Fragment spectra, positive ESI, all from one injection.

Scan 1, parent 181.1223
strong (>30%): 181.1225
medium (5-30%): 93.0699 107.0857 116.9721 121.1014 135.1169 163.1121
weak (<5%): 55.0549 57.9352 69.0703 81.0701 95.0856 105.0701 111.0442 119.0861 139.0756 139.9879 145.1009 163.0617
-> Likely Dihydroactinidiolide, CC1(C)CCCC2(C)OC(=O)C=C12 (C11H16O2, [M+H]+). Elutes at 1013 s.
Structure candidates for C11H16O2 [M+H]+, most likely first: Dihydroactinidiolide, CC1(C)CCCC2(C)OC(=O)C=C12 0.86; not listed 0.14
Peak assignments: 181.1225 precursor; 163.1121 C11H15O+ (H2O lost); 145.1009 C11H13+ (2 H2O lost); 139.0756 C8H11O2+ (C3H6 lost); 135.1169 C10H15+ (CH2O2 lost); 121.1014 C9H13+ (C2H4O2 lost); 119.0861 C9H11+ (C2H6O2 lost); 111.0442 C6H7O2+ (C5H10 lost); 107.0857 C8H11+ (C3H6O2 lost); 105.0701 C8H9+ (C3H8O2 lost); 95.0856 C7H11+ (C4H6O2 lost); 93.0699 C7H9+ (C4H8O2 lost); 81.0701 C6H9+ (C5H8O2 lost); 69.0703 C5H9+ (C6H8O2 lost); 55.0549 C4H7+ (C7H10O2 lost)

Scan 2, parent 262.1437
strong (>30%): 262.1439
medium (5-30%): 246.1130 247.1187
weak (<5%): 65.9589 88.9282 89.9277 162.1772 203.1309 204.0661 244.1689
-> Best ion formula, uncertain: C15H20NO3+. Elutes at 1030 s.

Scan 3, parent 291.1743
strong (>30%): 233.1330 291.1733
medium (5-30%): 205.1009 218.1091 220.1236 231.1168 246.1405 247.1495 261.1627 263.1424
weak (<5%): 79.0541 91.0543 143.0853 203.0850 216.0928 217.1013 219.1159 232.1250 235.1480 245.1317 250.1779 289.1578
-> Best ion formula, uncertain: C21H23O+. Elutes at 1023 s.
Peak assignments: 291.1733 precursor; 263.1424 C19H19O+ (C2H4 lost); 246.1405 C19H18+•; 235.1480 C18H19+ (C3H4O lost); 233.1330 C18H17+ (C3H6O lost); 231.1168 C18H15+ (C3H8O lost); 218.1091 C17H14+•; 217.1013 C17H13+ (C4H10O lost); 205.1009 C16H13+ (C5H10O lost); 203.0850 C16H11+ (C5H12O lost); 143.0853 C11H11+ (C10H12O lost); 91.0543 C7H7+; 79.0541 C6H7+

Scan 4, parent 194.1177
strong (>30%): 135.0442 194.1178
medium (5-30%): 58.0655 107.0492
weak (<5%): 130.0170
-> Likely formula C11H16NO2 ([M]+, ion C11H16NO2+). Elutes at 778 s.
Structure candidates for C11H16NO2 [M]+, most likely first: (4-carboxyphenyl)methyl-trimethylazanium, C[N+](C)(C)Cc1ccc(C(=O)O)cc1 0.52; (3-carboxyphenyl)methyl-trimethylazanium, C[N+](C)(C)Cc1cccc(C(=O)O)c1 0.06; not listed 0.42
Peak assignments: 194.1178 precursor; 135.0442 C8H7O2+ (C3H9N lost); 107.0492 C7H7O+ (C4H9NO lost); 58.0655 C3H8N+ (C8H8O2 lost)

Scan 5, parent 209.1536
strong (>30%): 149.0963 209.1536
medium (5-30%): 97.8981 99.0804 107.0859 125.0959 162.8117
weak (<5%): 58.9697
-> Likely formula C13H20O2 ([M+H]+, ion C13H21O2+). Elutes at 1037 s.
Peak assignments: 209.1536 precursor; 149.0963 C10H13O+ (C3H8O lost); 125.0959 C8H13O+ (C5H8O lost); 107.0859 C8H11+ (C5H10O2 lost); 99.0804 C6H11O+ (C7H10O lost)

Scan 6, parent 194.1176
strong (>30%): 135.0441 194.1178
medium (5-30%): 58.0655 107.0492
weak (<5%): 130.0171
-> Likely formula C11H16NO2 ([M]+, ion C11H16NO2+). Elutes at 750 s.
Structure candidates for C11H16NO2 [M]+, most likely first: (4-carboxyphenyl)methyl-trimethylazanium, C[N+](C)(C)Cc1ccc(C(=O)O)cc1 0.52; (3-carboxyphenyl)methyl-trimethylazanium, C[N+](C)(C)Cc1cccc(C(=O)O)c1 0.06; not listed 0.42
Peak assignments: 194.1178 precursor; 135.0441 C8H7O2+ (C3H9N lost); 107.0492 C7H7O+ (C4H9NO lost); 58.0655 C3H8N+ (C8H8O2 lost)

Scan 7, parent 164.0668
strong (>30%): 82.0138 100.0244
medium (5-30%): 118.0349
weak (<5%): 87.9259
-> Likely magnesium adduct ion: MgC6H10N3O+. A better scan would help confirm this. Elutes at 963 s.

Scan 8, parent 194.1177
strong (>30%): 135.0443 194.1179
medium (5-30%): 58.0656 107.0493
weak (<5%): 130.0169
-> Likely formula C11H16NO2 ([M]+, ion C11H16NO2+). Elutes at 800 s.
Structure candidates for C11H16NO2 [M]+, most likely first: (4-carboxyphenyl)methyl-trimethylazanium, C[N+](C)(C)Cc1ccc(C(=O)O)cc1 0.52; (3-carboxyphenyl)methyl-trimethylazanium, C[N+](C)(C)Cc1cccc(C(=O)O)c1 0.06; not listed 0.42
Peak assignments: 194.1179 precursor; 135.0443 C8H7O2+ (C3H9N lost); 107.0493 C7H7O+ (C4H9NO lost); 58.0656 C3H8N+ (C8H8O2 lost)

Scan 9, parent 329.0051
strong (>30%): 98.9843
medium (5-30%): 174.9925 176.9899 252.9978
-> Best ion formula, uncertain: C9H19Cl3O4P+. The selected precursor is its M+2 isotope peak. Elutes at 1040 s.

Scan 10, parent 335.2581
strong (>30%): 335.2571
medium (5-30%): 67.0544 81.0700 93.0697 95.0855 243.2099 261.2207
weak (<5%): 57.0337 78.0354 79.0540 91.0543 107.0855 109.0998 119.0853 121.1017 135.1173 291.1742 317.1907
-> A weak lead: MG 18:3, C21H36O4, [M+H-H2O]+. Elutes at 1043 s.
Peak assignments: 335.2571 precursor; 261.2207 C18H29O+ (C3H6O2 lost); 135.1173 C10H15+; 121.1017 C9H13+; 119.0853 C9H11+; 107.0855 C8H11+; 95.0855 C7H11+; 93.0697 C7H9+; 91.0543 C7H7+; 81.0700 C6H9+; 79.0540 C6H7+; 67.0544 C5H7+; 57.0337 C3H5O+

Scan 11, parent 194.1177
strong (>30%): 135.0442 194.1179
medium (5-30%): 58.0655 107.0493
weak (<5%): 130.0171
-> Likely formula C11H16NO2 ([M]+, ion C11H16NO2+). Elutes at 856 s.
Structure candidates for C11H16NO2 [M]+, most likely first: (4-carboxyphenyl)methyl-trimethylazanium, C[N+](C)(C)Cc1ccc(C(=O)O)cc1 0.52; (3-carboxyphenyl)methyl-trimethylazanium, C[N+](C)(C)Cc1cccc(C(=O)O)c1 0.06; not listed 0.42
Peak assignments: 194.1179 precursor; 135.0442 C8H7O2+ (C3H9N lost); 107.0493 C7H7O+ (C4H9NO lost); 58.0655 C3H8N+ (C8H8O2 lost)

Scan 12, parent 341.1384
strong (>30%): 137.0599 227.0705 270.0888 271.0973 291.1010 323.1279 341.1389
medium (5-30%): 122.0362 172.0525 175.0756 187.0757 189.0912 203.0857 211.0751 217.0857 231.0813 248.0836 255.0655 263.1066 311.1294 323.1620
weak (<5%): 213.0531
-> Composition C20H21O5+; not identified further. A better scan would help confirm this. Elutes at 961 s.
Peak assignments: 341.1389 precursor; 323.1279 C20H19O4+ (H2O lost); 291.1010 C19H15O3+ (CH6O2 lost); 271.0973 C16H15O4+ (C4H6O lost); 270.0888 C16H14O4+•; 263.1066 C18H15O2+ (C2H6O3 lost); 255.0655 C15H11O4+ (C5H10O lost); 248.0836 C17H12O2+•; 231.0813 C17H11O+ (C3H10O4 lost); 227.0705 C14H11O3+ (C6H10O2 lost); 217.0857 C13H13O3+ (C7H8O2 lost); 211.0751 C14H11O2+ (C6H10O3 lost); 203.0857 C16H11+ (C4H10O5 lost); 189.0912 C12H13O2+ (C8H8O3 lost); 187.0757 C12H11O2+ (C8H10O3 lost); 175.0756 C11H11O2+ (C9H10O3 lost); 137.0599 C8H9O2+

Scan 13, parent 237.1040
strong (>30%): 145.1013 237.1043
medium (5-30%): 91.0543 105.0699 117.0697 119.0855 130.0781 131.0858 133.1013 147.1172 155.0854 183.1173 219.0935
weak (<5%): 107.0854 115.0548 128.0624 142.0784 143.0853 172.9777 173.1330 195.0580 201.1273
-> Mass differences fit H2O to 219.0935. Candidate ion formulas, none certain: C14H18ClO+ 0.71; C13H18O2P+ 0.25. If C14H18ClO+: fragments: 219.0935 C14H16Cl+, 201.1273 C14H17O+, 195.0580 C11H12ClO+, 183.1173 C14H15+, 173.1330 C13H17+, 155.0854 C12H11+, 147.1172 C11H15+, 145.1013 C11H13+, 143.0853 C11H11+, 133.1013 C10H13+, 131.0858 C10H11+, 119.0855 C9H11+, 117.0697 C9H9+, 115.0548 C9H7+, 107.0854 C8H11+, 105.0699 C8H9+, 91.0543 C7H7+. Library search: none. Elutes at 1025 s.

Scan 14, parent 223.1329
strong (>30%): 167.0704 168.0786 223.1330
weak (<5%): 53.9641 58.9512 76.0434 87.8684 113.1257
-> Likely formula C13H18O3 ([M+H]+, ion C13H19O3+). Elutes at 1042 s.
Structure candidates for C13H18O3 [M+H]+, most likely first: 3,4-dimethoxy-2-(3-methylbut-3-enyl)phenol, C=C(C)CCc1c(O)ccc(OC)c1OC 0.09; 4,5-dimethoxy-2-(3-methylbut-3-enyl)phenol, C=C(C)CCc1cc(OC)c(OC)cc1O 0.06; 4,5-dimethoxy-2-(3-methylbut-2-enyl)phenol, COc1cc(O)c(CC=C(C)C)cc1OC 0.03; not listed 0.82
Peak assignments: 223.1330 precursor; 168.0786 C9H12O3+•; 167.0704 C9H11O3+ (C4H8 lost)

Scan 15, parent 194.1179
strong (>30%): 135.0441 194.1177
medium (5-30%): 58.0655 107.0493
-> Likely formula C11H16NO2 ([M]+, ion C11H16NO2+). Elutes at 680 s.
Structure candidates for C11H16NO2 [M]+, most likely first: (4-carboxyphenyl)methyl-trimethylazanium, C[N+](C)(C)Cc1ccc(C(=O)O)cc1 0.52; (3-carboxyphenyl)methyl-trimethylazanium, C[N+](C)(C)Cc1cccc(C(=O)O)c1 0.06; not listed 0.42
Peak assignments: 194.1177 precursor; 135.0441 C8H7O2+ (C3H9N lost); 107.0493 C7H7O+ (C4H9NO lost); 58.0655 C3H8N+ (C8H8O2 lost)

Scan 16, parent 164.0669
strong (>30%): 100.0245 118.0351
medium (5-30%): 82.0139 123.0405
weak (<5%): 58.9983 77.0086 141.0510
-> Likely magnesium adduct ion: MgC6H10N3O+. Elutes at 939 s.

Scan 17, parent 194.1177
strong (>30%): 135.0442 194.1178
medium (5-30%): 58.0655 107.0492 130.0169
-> Likely formula C11H16NO2 ([M]+, ion C11H16NO2+). Elutes at 899 s.
Structure candidates for C11H16NO2 [M]+, most likely first: (4-carboxyphenyl)methyl-trimethylazanium, C[N+](C)(C)Cc1ccc(C(=O)O)cc1 0.52; (3-carboxyphenyl)methyl-trimethylazanium, C[N+](C)(C)Cc1cccc(C(=O)O)c1 0.06; not listed 0.42
Peak assignments: 194.1178 precursor; 135.0442 C8H7O2+ (C3H9N lost); 107.0492 C7H7O+ (C4H9NO lost); 58.0655 C3H8N+ (C8H8O2 lost)

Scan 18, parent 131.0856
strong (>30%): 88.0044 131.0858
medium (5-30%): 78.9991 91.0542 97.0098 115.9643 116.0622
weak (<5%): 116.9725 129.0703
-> Best ion formula, uncertain: C10H11+. Elutes at 1007 s.

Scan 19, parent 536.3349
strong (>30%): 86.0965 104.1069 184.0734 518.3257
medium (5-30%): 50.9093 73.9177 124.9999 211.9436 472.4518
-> A weak lead: LPC 18:2;O, C26H50NO8P, [M+H]+. Elutes at 997 s.
Peak assignments: 518.3257 C26H49NO7P+ (H2O lost); 184.0734 C5H15NO4P+; 124.9999 C2H6O4P+; 104.1069 C5H14NO+; 86.0965 C5H12N+

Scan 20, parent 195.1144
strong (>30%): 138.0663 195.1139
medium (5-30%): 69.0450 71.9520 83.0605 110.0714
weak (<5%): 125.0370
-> Best ion formula, uncertain: C8H20O3P+. This spectrum alone may not be enough to confirm it. Elutes at 968 s.

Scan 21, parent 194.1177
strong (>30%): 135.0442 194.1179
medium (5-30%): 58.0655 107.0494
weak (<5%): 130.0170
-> Likely formula C11H16NO2 ([M]+, ion C11H16NO2+). Elutes at 705 s.
Structure candidates for C11H16NO2 [M]+, most likely first: (4-carboxyphenyl)methyl-trimethylazanium, C[N+](C)(C)Cc1ccc(C(=O)O)cc1 0.52; (3-carboxyphenyl)methyl-trimethylazanium, C[N+](C)(C)Cc1cccc(C(=O)O)c1 0.06; not listed 0.42
Peak assignments: 194.1179 precursor; 135.0442 C8H7O2+ (C3H9N lost); 107.0494 C7H7O+ (C4H9NO lost); 58.0655 C3H8N+ (C8H8O2 lost)

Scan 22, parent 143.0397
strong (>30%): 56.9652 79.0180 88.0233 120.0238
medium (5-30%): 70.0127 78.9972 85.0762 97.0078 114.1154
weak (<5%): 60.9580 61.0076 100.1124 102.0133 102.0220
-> No formula scored well. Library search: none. Elutes at 713 s.

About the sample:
Source: Camellia sinensis
MS platform: Thermo Q-Exactive Focus
Factory: Yunnan Menghai Tea Factory
Time: 2 years storage
Material: dark tea leaves
Treatment: Pu-erh tea
Project: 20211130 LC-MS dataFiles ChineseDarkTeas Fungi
